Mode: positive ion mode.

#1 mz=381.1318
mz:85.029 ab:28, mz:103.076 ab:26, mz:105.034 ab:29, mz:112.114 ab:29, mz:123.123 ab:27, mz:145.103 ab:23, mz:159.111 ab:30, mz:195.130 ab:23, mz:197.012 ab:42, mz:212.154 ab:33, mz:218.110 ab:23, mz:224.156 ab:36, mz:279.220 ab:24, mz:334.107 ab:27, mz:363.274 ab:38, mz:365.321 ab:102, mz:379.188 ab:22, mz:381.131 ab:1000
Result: Tentative composition C20H22NaO6+. A better scan would help confirm this. tR 288 s.

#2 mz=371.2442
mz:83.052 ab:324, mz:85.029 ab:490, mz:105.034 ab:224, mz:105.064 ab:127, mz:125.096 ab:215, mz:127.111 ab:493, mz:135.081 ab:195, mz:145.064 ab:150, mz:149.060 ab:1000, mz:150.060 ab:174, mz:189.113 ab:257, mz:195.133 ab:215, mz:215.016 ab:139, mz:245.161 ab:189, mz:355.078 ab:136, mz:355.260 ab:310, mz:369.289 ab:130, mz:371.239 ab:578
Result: Low-mass fragments fit 135.081 C9H11O+, 85.029 C4H5O2+. tR 292 s.

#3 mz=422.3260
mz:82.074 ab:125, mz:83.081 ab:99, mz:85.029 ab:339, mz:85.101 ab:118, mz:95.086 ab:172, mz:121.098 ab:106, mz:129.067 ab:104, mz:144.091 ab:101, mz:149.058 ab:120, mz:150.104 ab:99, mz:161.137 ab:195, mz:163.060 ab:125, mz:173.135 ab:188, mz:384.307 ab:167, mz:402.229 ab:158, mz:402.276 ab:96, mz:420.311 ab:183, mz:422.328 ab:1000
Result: Tentative composition C25H44NO4+. A better scan would help confirm this. tR 296 s.

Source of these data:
Organism: Homo sapiens
Acquired on: maXis
Sample: extract: 90% ethanol; cesarean delivery: No; clinical group: rotavirus vaccine responder; material: stool; treatment: antibiotic use: Never
Data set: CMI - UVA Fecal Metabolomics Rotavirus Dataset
Tags: CMI, GNPS, Fecal, Metabolomics
MassIVE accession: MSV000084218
